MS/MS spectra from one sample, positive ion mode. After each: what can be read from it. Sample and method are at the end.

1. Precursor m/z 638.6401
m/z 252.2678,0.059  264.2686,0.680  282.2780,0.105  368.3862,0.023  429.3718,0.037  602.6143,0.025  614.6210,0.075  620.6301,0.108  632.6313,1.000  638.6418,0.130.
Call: Composition C41H84NO3+; not identified further. Retention 8.9 min.

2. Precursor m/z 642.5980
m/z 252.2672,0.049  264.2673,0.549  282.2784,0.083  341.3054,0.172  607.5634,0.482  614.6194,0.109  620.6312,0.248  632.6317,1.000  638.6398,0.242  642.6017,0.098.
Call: Composition C39H80NO5+; not identified further. Some main peaks are unassigned, so the spectrum may be mixed. Retention 8.9 min.

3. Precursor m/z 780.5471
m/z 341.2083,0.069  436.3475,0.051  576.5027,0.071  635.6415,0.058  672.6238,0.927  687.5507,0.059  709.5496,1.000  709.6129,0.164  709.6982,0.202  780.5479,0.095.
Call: Tentative composition C44H79NO8P+. This scan alone may not settle the call. Some main peaks are unassigned, so the spectrum may be mixed. Retention 9.0 min.

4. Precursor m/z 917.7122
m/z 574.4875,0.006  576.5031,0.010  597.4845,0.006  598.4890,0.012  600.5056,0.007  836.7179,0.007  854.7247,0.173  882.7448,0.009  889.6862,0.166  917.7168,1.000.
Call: Tentative composition C57H98NaO7+. Another ion of the same compound would help confirm this. Retention 9.0 min.

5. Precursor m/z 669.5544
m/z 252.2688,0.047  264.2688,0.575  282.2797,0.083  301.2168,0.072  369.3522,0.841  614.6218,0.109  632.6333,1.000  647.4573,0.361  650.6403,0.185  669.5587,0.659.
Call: Tentative composition C47H73O2+. This scan alone may not settle the call. Some main peaks are unassigned, so the spectrum may be mixed. Retention 9.0 min.

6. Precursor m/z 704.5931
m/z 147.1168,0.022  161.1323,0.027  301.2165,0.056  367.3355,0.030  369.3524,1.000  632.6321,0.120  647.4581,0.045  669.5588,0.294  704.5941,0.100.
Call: Losses from the precursor: H2O + NH3 to 669.5588. Formula candidates: C47H78NO3+, score 0.39. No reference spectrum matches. Retention 9.0 min.

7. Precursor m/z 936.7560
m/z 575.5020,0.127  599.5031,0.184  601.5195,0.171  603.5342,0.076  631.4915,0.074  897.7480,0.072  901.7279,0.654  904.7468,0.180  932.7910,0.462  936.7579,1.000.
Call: Tentative composition C59H102NO7+. Retention 9.0 min.
Peak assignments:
- 575.5020 = C37H67O4+
- 599.5031 = C39H67O4+
- 601.5195 = C39H69O4+
- 603.5342 = C39H71O4+
- 631.4915 = C39H67O6+
- 897.7480 = C57H101O7+
- 901.7279 = C59H97O6+
- 936.7579 = precursor

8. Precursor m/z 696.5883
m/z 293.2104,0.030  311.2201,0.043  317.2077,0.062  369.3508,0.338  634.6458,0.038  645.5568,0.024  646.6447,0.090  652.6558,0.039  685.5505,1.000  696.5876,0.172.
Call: Tentative composition C45H78NO4+. Some main peaks are unassigned, so the spectrum may be mixed. Retention 9.1 min.

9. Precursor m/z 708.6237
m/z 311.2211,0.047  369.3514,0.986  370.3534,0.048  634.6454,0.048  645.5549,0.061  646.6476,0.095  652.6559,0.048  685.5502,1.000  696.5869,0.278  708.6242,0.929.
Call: Likely formula C47H78O3 ([M+NH4]+, ion C47H82NO3+). Retention 9.1 min.

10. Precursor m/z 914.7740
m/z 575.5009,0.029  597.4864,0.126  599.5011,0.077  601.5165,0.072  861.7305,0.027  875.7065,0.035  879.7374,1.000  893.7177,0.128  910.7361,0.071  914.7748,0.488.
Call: Composition C57H104NO7+; not identified further. Retention 9.1 min.

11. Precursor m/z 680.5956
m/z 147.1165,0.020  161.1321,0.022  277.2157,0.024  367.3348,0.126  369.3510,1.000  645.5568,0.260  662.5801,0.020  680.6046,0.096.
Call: Likely formula C45H74O3 ([M+NH4]+, ion C45H78NO3+). Likely class: Steroids and steroid derivatives. Retention 9.1 min.
Peak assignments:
- 367.3348 = C27H43+
- 369.3510 = C27H45+
- 645.5568 = C45H73O2+
- 680.6046 = precursor

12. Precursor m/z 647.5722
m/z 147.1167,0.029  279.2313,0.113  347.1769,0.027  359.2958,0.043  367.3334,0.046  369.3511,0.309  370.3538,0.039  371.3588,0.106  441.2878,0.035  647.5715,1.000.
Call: Likely the lipid CE 18:3 (C45H74O2, [M+H]+). Retention 9.2 min.
Peak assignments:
- 147.1167 = C11H15+
- 279.2313 = C18H31O2+
- 359.2958 = C24H39O2+
- 367.3334 = C27H43+
- 369.3511 = C27H45+
- 647.5715 = precursor

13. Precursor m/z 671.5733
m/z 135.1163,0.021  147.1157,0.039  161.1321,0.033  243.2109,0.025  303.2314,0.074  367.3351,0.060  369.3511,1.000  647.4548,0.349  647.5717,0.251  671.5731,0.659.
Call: Tentatively the lipid CE 20:5 (C47H74O2, [M+H]+). Retention 9.2 min.
Peak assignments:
- 303.2314 = C20H31O2+
- 367.3351 = C27H43+
- 369.3511 = C27H45+
- 671.5731 = precursor

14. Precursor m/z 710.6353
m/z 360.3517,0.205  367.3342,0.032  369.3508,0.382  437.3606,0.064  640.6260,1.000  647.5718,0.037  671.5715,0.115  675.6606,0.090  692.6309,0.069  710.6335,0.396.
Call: Tentative composition C47H82NO3+. The selected precursor is its M+2 isotope peak. Retention 9.2 min.

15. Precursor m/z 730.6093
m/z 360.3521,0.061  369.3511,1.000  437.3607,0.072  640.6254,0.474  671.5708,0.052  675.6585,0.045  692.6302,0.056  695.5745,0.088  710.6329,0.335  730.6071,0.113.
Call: Tentative composition C47H81NNaO3+. Another ion of the same compound would help confirm this. Retention 9.2 min.
Peak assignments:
- 671.5708 = C45H76NaO2+
- 730.6071 = precursor

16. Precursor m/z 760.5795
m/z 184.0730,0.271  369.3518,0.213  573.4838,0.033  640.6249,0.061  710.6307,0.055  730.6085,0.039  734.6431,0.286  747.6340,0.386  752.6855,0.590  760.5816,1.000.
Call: Composition C42H83NO8P+; not identified further. This scan alone may not settle the call. Retention 9.2 min.

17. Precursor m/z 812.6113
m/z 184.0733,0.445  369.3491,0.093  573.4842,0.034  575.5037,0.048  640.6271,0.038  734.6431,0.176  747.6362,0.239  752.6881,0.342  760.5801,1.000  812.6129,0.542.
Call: Tentatively the lipid PC 38:3 (C46H86NO8P, [M+H]+). Retention 9.2 min.
Peak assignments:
- 184.0733 = C5H15NO4P+
- 369.3491 = C27H45+
- 575.5037 = C37H67O4+
- 760.5801 = C42H83NO8P+
- 812.6129 = precursor

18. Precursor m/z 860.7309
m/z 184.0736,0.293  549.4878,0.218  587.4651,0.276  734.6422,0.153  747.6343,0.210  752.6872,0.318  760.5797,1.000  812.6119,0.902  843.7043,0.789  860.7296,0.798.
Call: Composition C53H98NO7+; not identified further. Likely class: Glycerolipids. This scan alone may not settle the call. Retention 9.2 min.
Peak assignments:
- 184.0736 = C9H12O4+•
- 549.4878 = C35H65O4+
- 587.4651 = C37H63O5+
- 734.6422 = C46H86O6+•
- 747.6343 = C50H83O4+
- 752.6872 = C50H90NO3+
- 843.7043 = C53H95O7+
- 860.7296 = precursor

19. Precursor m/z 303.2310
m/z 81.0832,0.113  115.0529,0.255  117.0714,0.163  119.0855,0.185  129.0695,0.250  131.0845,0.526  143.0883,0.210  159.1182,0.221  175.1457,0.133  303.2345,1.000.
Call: Composition C20H31O2+; not identified further. This scan alone may not settle the call. Retention 9.2 min.

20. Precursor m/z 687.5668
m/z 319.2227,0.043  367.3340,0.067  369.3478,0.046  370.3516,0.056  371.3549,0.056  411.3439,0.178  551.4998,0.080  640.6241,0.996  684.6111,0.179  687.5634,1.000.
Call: Composition C45H76NaO3+; not identified further. Another ion of the same compound would help confirm this. Some main peaks are unassigned, so the spectrum may be mixed. Retention 9.2 min.

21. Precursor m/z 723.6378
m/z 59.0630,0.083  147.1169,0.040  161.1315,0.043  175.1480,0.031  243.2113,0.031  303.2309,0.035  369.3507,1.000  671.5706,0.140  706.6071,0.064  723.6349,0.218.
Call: Tentative composition C47H83N2O3+. Another ion of the same compound would help confirm this. Retention 9.2 min.
Peak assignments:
- 161.1315 = C12H17+
- 369.3507 = C27H45+
- 723.6349 = precursor

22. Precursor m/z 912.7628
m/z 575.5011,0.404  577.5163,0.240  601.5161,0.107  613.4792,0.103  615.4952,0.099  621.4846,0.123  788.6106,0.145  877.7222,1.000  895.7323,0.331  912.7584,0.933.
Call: Tentative composition C57H102NO7+. Retention 9.2 min.
Peak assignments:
- 575.5011 = C37H67O4+
- 577.5163 = C37H69O4+
- 601.5161 = C39H69O4+
- 613.4792 = C39H65O5+
- 615.4952 = C39H67O5+
- 877.7222 = C57H97O6+
- 895.7323 = C57H99O7+
- 912.7584 = precursor

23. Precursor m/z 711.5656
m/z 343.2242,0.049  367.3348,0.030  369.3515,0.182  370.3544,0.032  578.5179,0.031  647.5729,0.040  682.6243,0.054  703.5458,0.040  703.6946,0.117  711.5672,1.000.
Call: Likely the lipid CE 20:4;O (C47H76O3, [M+Na]+). Retention 9.3 min.

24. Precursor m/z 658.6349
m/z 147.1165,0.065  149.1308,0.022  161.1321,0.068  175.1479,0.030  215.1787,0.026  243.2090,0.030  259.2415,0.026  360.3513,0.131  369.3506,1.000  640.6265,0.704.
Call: Losses from the precursor: H2O to 640.6265. Low-mass fragments fit 161.1321 C12H17+, 147.1165 C11H15+. Formula: undetermined. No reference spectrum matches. Retention 9.3 min.

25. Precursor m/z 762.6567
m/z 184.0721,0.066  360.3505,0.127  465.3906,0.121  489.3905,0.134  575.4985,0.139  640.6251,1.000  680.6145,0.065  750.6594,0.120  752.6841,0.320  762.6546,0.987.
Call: Tentative composition C47H88NO6+. Retention 9.4 min.
Peak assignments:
- 489.3905 = C31H53O4+
- 640.6251 = C40H82NO4+
- 680.6145 = C42H82NO5+
- 762.6546 = precursor

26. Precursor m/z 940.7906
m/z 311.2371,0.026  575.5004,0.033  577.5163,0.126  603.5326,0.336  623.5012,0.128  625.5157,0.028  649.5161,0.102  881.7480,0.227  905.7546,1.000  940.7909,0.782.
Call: Tentative composition C59H106NO7+. Likely class: Glycerolipids. Retention 9.4 min.
Peak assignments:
- 577.5163 = C37H69O4+
- 603.5326 = C39H71O4+
- 623.5012 = C41H67O4+
- 881.7480 = C56H99NO6+•
- 905.7546 = C59H101O6+
- 940.7909 = precursor

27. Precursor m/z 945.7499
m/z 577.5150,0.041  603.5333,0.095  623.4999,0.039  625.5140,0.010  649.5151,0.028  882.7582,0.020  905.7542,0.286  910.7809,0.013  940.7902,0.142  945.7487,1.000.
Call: Tentative composition C59H102NaO7+. Retention 9.4 min.
Peak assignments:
- 577.5150 = C35H70NaO4+
- 945.7487 = precursor

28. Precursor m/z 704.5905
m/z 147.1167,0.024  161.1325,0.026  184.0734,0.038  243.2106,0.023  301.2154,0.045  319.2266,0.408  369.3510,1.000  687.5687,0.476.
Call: Likely the lipid CE 20:5;O (C47H74O3, [M+NH4]+). Retention 9.4 min.
Peak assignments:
- 301.2154 = C20H29O2+
- 319.2266 = C20H31O3+
- 369.3510 = C27H45+
- 687.5687 = C47H75O3+

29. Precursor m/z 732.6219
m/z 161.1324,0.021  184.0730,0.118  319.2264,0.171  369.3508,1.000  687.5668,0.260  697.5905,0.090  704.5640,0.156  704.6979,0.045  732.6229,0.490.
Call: Losses from the precursor: C2H7N to 687.5668. Formula candidates: C42H87NO6P+, score 0.40. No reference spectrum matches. Retention 9.5 min.

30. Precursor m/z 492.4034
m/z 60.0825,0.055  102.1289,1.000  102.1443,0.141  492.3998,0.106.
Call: Tentative composition C30H54NO4+. Retention 9.5 min.
Peak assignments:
- 102.1289 = C6H16N+
- 492.3998 = precursor

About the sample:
Organism or sample type: Homo sapiens
Material: plasma
Project: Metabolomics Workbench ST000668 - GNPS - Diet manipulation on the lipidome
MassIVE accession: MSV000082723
